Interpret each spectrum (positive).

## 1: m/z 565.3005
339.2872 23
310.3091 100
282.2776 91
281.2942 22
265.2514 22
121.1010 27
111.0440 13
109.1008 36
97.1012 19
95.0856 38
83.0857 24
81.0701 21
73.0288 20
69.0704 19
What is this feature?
By mass alone: 121.1010 C9H13+, 109.1008 C8H13+, 95.0856 C7H11+, 83.0857 C6H11+, 81.0701 C6H9+. No formula scored well. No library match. RT = 24.9 min

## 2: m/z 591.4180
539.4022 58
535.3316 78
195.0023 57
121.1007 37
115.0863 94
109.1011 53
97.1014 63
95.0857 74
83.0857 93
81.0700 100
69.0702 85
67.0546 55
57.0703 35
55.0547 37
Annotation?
By mass alone: 115.0863 C5H11N2O+, 95.0857 C7H11+, 83.0857 C6H11+, 81.0700 C6H9+, 69.0702 C5H9+. Formula candidates: C30H59N2O9+ (82% of fragment height). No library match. RT = 25.0 min

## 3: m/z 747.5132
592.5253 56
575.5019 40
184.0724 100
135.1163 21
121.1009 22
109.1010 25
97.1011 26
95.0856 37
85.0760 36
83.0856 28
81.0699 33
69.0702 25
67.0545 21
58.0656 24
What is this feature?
By mass alone: 97.1011 C7H13+, 95.0856 C7H11+, 85.0760 C4H9N2+, 83.0856 C6H11+, 81.0699 C6H9+. No formula scored well. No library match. RT = 25.0 min

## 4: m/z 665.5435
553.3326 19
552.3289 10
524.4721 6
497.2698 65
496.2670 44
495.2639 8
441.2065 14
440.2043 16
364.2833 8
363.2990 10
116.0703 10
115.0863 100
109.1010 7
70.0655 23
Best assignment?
C39H73N2O6+; most likely C39H72N2O6 as [M+H]+. No structure assigned. Some main peaks are unassigned, so the spectrum may be mixed. RT = 25.0 min

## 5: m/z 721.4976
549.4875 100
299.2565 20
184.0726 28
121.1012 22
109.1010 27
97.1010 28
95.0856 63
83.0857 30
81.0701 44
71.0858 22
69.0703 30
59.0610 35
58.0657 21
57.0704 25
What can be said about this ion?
C38H74O10P+; most likely C38H73O10P as [M+H]+. No structure assigned. Likely class: Glycerophospholipids. Confidence 0.95. RT = 25.0 min

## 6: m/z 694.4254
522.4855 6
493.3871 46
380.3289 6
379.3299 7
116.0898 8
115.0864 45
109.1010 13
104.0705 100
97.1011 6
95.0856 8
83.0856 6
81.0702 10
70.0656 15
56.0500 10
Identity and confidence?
By mass alone: 115.0864 C5H11N2O+, 109.1010 C8H13+, 104.0705 C4H10NO2+, 81.0702 C6H9+, 70.0656 C4H8N+. Possible markers: 70.0656 (proline immonium). No formula scored well. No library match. RT = 25.1 min

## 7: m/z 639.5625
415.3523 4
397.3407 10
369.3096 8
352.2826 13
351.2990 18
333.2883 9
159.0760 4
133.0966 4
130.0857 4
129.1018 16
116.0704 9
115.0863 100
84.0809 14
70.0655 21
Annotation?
C38H75N2O5+; most likely C38H74N2O5 as [M+H]+. No structure assigned. Likely class: Carboxylic acids and derivatives. Confidence 1.00. RT = 25.1 min.
Ranked candidates for C38H74N2O5 [M+H]+: CCCCCCCCCCCCCCCCC(=O)OC(CCCCCCCC)CCCCCCC(=O)NC(CCCN)C(=O)O: 0.06 | CCCCCCCCCCCCCCC(=O)OC(CCCCCCCCC)CCCCCCCC(=O)NC(CCCN)C(=O)O: 0.03 | CCCCCCCCCCCCCCCCC(=O)OC(CCCCCCCCCCCCC)CC(=O)NC(CCCN)C(=O)O (in silico): 0.03 | something else: 0.88

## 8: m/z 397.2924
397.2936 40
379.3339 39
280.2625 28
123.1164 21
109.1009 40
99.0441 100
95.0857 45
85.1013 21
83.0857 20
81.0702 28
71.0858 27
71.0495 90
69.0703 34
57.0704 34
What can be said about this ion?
Tentative composition C23H41O5+. Confidence 0.59. RT = 25.2 min

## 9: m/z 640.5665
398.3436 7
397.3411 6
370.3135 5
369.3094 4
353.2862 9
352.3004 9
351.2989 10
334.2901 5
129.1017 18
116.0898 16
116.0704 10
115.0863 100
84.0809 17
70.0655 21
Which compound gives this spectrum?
Tentatively 5-amino-2-(7-henicosanoyloxydodecanoylamino)pentanoic acid, CCCCCCCCCCCCCCCCCCCCC(=O)OC(CCCCC)CCCCCC(=O)NC(CCCN)C(=O)O or a related isomer (C38H74N2O5, [M+H]+). Likely class: Carboxylic acids and derivatives. The selected precursor is its M+1 isotope peak. Confidence 0.51. RT = 25.2 min

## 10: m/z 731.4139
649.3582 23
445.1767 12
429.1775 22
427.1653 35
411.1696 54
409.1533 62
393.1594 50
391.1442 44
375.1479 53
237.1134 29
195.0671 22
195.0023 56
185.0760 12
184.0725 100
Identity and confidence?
No formula scored well. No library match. RT = 25.2 min

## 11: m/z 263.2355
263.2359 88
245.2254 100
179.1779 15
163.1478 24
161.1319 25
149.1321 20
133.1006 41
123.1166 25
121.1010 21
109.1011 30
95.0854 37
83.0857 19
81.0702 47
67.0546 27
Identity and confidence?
Neutral losses: H2O to 245.2254. The ion is C18H31O+. Likely class: Fatty Acyls. Confidence 1.00. RT = 25.2 min

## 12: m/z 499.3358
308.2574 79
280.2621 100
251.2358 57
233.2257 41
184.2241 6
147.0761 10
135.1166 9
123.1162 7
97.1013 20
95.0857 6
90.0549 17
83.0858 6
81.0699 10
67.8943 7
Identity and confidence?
By mass alone: 147.0761 C5H11N2O3+, 135.1166 C10H15+, 97.1013 C7H13+, 90.0549 C3H8NO2+, 81.0699 C6H9+. Formula candidates: C26H47N2O7+ (79% of fragment height). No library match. RT = 25.3 min

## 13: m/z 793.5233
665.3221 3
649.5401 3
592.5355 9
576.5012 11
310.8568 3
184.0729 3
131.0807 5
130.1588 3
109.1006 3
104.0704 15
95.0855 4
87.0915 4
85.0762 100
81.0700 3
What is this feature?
By mass alone: 131.0807 C5H11N2O2+, 104.0704 C4H10NO2+, 85.0762 C4H9N2+. No formula scored well. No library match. RT = 25.3 min

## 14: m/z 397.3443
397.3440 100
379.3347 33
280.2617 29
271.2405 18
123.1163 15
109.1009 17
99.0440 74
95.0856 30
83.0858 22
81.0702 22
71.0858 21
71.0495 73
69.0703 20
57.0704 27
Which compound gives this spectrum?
Neutral losses: H2O to 379.3347. The ion is C28H45O+. Likely class: Steroids and steroid derivatives. Confidence 1.00. RT = 25.3 min

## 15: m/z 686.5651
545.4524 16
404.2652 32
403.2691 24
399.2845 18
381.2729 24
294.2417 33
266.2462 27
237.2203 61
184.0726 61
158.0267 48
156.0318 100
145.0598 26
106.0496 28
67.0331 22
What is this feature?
By mass alone: 145.0598 C5H9N2O3+, 106.0496 C3H8NO3+. No formula scored well. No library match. RT = 25.3 min

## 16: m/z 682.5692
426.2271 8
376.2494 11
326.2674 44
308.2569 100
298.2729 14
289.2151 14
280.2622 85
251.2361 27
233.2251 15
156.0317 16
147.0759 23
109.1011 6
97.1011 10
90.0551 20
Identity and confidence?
Tentative composition C39H76N3O6+. This ion alone may not settle the call. Confidence 0.84. RT = 25.3 min

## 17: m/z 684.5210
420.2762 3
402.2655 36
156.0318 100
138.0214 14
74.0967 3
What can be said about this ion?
C39H74NO6S+; most likely C39H73NO6S as [M+H]+. No structure assigned. Confidence 0.74. RT = 25.4 min.
Ranked candidates for C39H73NO6S [M+H]+: CCCCCCCCC=CCCCCCCCC(=O)NC(COC(=O)CCCCCCCC=CCCCCCCCC)CS(=O)(=O)O (in silico): 0.08 | CCCCCCCCC=CCCCCCCCC(=O)N(CC(O)CS(=O)(=O)O)C(=O)CCCCCCCC=CCCCCCCCC (in silico): 0.03 | something else: 0.89

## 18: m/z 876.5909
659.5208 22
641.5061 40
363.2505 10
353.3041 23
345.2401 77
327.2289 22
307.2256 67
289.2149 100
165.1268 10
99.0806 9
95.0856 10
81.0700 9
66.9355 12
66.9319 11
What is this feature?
By mass alone: 99.0806 C6H11O+, 95.0856 C7H11+, 81.0700 C6H9+. No formula scored well. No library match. RT = 25.4 min

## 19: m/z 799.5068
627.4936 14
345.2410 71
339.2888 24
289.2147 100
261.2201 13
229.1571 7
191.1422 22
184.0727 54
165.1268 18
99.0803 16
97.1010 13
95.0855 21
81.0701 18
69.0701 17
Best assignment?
By mass alone: 99.0803 C6H11O+, 97.1010 C7H13+, 95.0855 C7H11+, 81.0701 C6H9+, 69.0701 C5H9+. No formula scored well. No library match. RT = 25.4 min

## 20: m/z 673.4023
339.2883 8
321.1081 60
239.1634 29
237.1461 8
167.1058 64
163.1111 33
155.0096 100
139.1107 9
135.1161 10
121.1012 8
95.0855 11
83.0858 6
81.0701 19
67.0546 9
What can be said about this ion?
By mass alone: 135.1161 C10H15+, 121.1012 C9H13+, 95.0855 C7H11+, 81.0701 C6H9+, 67.0546 C5H7+. Formula candidates: C40H58NaO7+ (90% of fragment height). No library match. RT = 25.5 min

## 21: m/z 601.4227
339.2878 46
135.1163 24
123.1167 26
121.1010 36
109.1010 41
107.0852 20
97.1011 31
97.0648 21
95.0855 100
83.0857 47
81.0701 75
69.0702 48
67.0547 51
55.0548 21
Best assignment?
By mass alone: 95.0855 C7H11+, 83.0857 C6H11+, 81.0701 C6H9+, 69.0702 C5H9+, 67.0547 C5H7+. Formula candidates: C40H57O4+ (100% of fragment height). The first would be C40H56O4 as [M+H]+. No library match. RT = 25.5 min

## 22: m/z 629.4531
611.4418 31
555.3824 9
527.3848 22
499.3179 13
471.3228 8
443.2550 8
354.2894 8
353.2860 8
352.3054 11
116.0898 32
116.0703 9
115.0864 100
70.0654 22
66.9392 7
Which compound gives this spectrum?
By mass alone: 116.0703 C5H10NO2+, 115.0864 C5H11N2O+, 70.0654 C4H8N+. Possible markers: 70.0654 (proline immonium). No formula scored well. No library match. RT = 25.5 min

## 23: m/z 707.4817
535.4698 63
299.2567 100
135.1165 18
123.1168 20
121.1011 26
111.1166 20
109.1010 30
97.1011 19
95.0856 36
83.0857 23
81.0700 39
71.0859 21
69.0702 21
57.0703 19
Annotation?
By mass alone: 121.1011 C9H13+, 109.1010 C8H13+, 95.0856 C7H11+, 83.0857 C6H11+, 81.0700 C6H9+. Formula candidates: C39H67N2O9+ (100% of fragment height). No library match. RT = 25.5 min

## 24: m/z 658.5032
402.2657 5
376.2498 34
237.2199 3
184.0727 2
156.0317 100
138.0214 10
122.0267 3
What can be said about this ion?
Tentative composition C36H69N2O8+. The selected precursor is its M+1 isotope peak. Confidence 0.62. RT = 25.6 min

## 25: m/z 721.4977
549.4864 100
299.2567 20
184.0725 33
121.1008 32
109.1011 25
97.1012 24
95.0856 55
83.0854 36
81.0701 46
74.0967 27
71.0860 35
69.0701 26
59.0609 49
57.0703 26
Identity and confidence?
By mass alone: 95.0856 C7H11+, 83.0854 C6H11+, 81.0701 C6H9+, 71.0860 C5H11+, 59.0609 C2H7N2+. No formula scored well. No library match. RT = 25.6 min

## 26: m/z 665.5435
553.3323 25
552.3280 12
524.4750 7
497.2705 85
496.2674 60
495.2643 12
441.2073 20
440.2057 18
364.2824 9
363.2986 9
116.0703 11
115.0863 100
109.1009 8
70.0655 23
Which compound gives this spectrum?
C39H73N2O6+; most likely C39H72N2O6 as [M+H]+. No structure assigned. Some main peaks are unassigned, so the spectrum may be mixed. RT = 25.6 min

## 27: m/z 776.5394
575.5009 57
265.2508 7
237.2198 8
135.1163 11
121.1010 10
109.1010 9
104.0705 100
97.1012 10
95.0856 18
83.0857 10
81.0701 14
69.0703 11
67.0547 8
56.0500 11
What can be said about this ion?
By mass alone: 104.0705 C4H10NO2+, 95.0856 C7H11+, 81.0701 C6H9+, 69.0703 C5H9+, 56.0500 C3H6N+. No formula scored well. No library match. RT = 25.7 min

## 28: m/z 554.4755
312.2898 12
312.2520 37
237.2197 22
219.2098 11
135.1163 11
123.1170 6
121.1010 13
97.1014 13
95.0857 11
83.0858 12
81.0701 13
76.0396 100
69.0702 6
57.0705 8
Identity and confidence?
Tentatively CC(C)CCCCCCCCCCCC(=O)OC(CCCCCCCCCCC(C)C)CC(=O)NCC(=O)O or a related isomer (C33H63NO5, [M+H]+). Likely class: Carboxylic acids and derivatives. Confidence 0.52. RT = 25.7 min.
Ranked candidates for C33H63NO5 [M+H]+: Topostin B-553, CCCCCCCCCCCCCC(CC(=O)NCC(=O)O)OC(=O)CCCCCCCCCCCC(C)C: 0.15 | CC(C)CCCCCCCCCCCC(=O)OC(CCCCCCCCCCC(C)C)CC(=O)NCC(=O)O: 0.12 | something else: 0.73

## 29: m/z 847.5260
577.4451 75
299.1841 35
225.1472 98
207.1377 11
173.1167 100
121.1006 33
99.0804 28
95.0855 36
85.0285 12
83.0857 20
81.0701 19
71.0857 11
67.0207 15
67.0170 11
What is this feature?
By mass alone: 121.1006 C9H13+, 99.0804 C6H11O+, 95.0855 C7H11+, 83.0857 C6H11+, 81.0701 C6H9+. No formula scored well. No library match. RT = 25.7 min

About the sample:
Organism or sample type: Erythrobacter aquimaris
Mass spectrometer: Q Exactive Plus
Preparation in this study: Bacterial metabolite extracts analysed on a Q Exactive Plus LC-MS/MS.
Setting: Wadden Sea isolate
Material: bacterial metabolite extract
Title: microbeMASST submission MPI Bremen
Repository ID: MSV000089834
